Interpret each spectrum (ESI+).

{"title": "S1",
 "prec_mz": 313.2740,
 "data": [[55.0552, 14, "C4H7+"], [57.0344, 30, "C3H5O+"], [57.0708, 78, "C4H9+"], [67.0551, 18, "C5H7+"], [69.0708, 17, "C5H9+"], [71.0864, 56, "C5H11+"], [81.0706, 23, "C6H9+"], [83.0863, 17, "C6H11+"], [85.1019, 29, "C6H13+"], [95.0862, 31, "C7H11+"], [97.1018, 8, "C7H13+"], [109.1017, 16, "C8H13+"], [257.2479, 9, "C16H33O2+ (C3H4O lost)"], [313.2738, 100, "precursor"]]}
Annotation: Tentatively the lipid MG 16:0 (C19H38O4, [M+H-H2O]+). Estimated probability 0.67. Energy setting: 27.5.

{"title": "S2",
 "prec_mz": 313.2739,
 "data": [[55.0551, 11, "C4H7+"], [57.0344, 26, "C3H5O+"], [57.0708, 81, "C4H9+"], [67.0552, 16, "C5H7+"], [69.0708, 13, "C5H9+"], [71.0864, 51, "C5H11+"], [81.0707, 20, "C6H9+"], [83.0863, 16, "C6H11+"], [85.1019, 30, "C6H13+"], [95.0862, 30, "C7H11+"], [97.1018, 7, "C7H13+"], [109.1015, 13, "C8H13+"], [257.2478, 8, "C16H33O2+ (C3H4O lost)"], [313.2737, 100, "precursor"]]}
Annotation: Likely the lipid MG 16:0 (C19H38O4, [M+H-H2O]+). Estimated probability 0.84. Energy setting: 27.5.

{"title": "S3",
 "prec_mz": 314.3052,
 "data": [[57.0708, 20, "C4H9+"], [58.0660, 39, "C3H8N+"], [67.0551, 7, "C5H7+"], [69.0708, 5, "C5H9+"], [71.0864, 13, "C5H11+"], [81.0706, 17, "C6H9+"], [85.1018, 11, "C6H13+"], [95.0861, 19, "C7H11+"], [109.1016, 5, "C8H13+"], [110.0967, 7, "C7H12N+"], [169.1587, 10, "C11H21O+"], [265.2534, 5, "C18H33O+ (CH7NO lost)"], [296.2948, 69, "C19H38NO+ (H2O lost)"], [314.3052, 100, "precursor"]]}
Annotation: C19H40NO2+; most likely C19H39NO2 as [M+H]+. No structure assigned. Estimated probability 0.85. Energy setting: 27.5.

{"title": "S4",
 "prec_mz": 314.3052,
 "data": [[56.0504, 10, "C3H6N+"], [57.0708, 27, "C4H9+"], [58.0660, 33, "C3H8N+"], [67.0551, 10, "C5H7+"], [71.0863, 14, "C5H11+"], [81.0706, 36, "C6H9+"], [85.1019, 15, "C6H13+"], [95.0861, 25, "C7H11+"], [109.1015, 8, "C8H13+"], [169.1589, 17, "C11H21O+"], [265.2528, 15, "C18H33O+ (CH7NO lost)"], [296.2948, 96, "C19H38NO+ (H2O lost)"], [297.2984, 8], [314.3052, 100, "precursor"]]}
Annotation: C19H40NO2+; most likely C19H39NO2 as [M+H]+. No structure assigned. Estimated probability 0.85. Energy setting: 27.5.

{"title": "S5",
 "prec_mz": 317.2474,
 "data": [[55.0551, 8, "C4H7+"], [60.0452, 18], [67.0550, 10, "C5H7+"], [79.0549, 10, "C6H7+"], [81.0706, 38, "C6H9+"], [91.0548, 100, "C7H7+"], [95.0861, 12, "C7H11+"], [105.0703, 20, "C8H9+"], [117.0701, 92, "C9H9+"], [129.0699, 30, "C10H9+"], [131.0856, 26, "C10H11+"], [143.0856, 28, "C11H11+"], [185.1326, 24, "C14H17+"], [299.2003, 28]]}
Annotation: C21H33O2+; most likely C21H32O2 as [M+H]+. No structure assigned. Estimated probability 0.73. Energy setting: 27.5.

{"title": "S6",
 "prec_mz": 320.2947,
 "data": [[58.0661, 5, "C3H8N+"], [67.0551, 12, "C5H7+"], [70.0660, 7, "C4H8N+"], [79.0550, 5, "C6H7+"], [81.0706, 6, "C6H9+"], [84.0814, 11, "C5H10N+"], [88.0763, 5, "C4H10NO+"], [91.0547, 4, "C7H7+"], [93.0704, 5, "C7H9+"], [95.0861, 5, "C7H11+"], [114.0917, 3, "C6H12NO+"], [258.2698, 8], [302.2838, 21], [320.2952, 100, "precursor"]]}
Annotation: Composition C21H38NO+; not identified further. Estimated probability 1.00. Energy setting: 27.5.

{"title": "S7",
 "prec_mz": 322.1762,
 "data": [[55.0551, 12, "C4H7+"], [60.0564, 2], [70.0659, 12, "C4H8N+"], [72.0815, 100, "C4H10N+"], [86.0970, 2], [120.0810, 62, "C8H10N+"], [129.1023, 5, "C6H13N2O+"], [145.0285, 2], [157.0972, 11, "C7H13N2O2+"], [166.0863, 29, "C9H12NO2+"], [175.1194, 4], [177.0545, 3], [177.1022, 7, "C10H13N2O+"], [223.1076, 19, "C11H15N2O3+ (C5H9NO lost)"]]}
Annotation: Tentatively Val-Gly-Phe, CC(C)C(N)C(=O)NCC(=O)NC(Cc1ccccc1)C(=O)O or a related isomer (C16H23N3O4, [M+H]+). Likely class: Polypeptides. Estimated probability 0.65. Energy setting: 27.5.
Structure candidates for C16H23N3O4 [M+H]+, most likely first: Val-Gly-Phe, CC(C)C(N)C(=O)NCC(=O)NC(Cc1ccccc1)C(=O)O: 0.65; none of these: 0.35

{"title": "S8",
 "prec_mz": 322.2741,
 "data": [[55.0551, 6, "C4H7+"], [67.0551, 14, "C5H7+"], [70.0659, 28, "C4H8N+"], [79.0549, 13, "C6H7+"], [81.0705, 9, "C6H9+"], [91.0548, 8, "C7H7+"], [93.0702, 7, "C7H9+"], [96.0813, 23, "C6H10N+"], [114.0916, 27, "C6H12NO+"], [120.0811, 22, "C8H10N+"], [175.1190, 8], [286.2523, 6], [304.2631, 23], [322.2738, 100, "precursor"]]}
Annotation: C20H36NO2+; most likely C20H35NO2 as [M+H]+. No structure assigned. Estimated probability 0.84. Energy setting: 27.5.
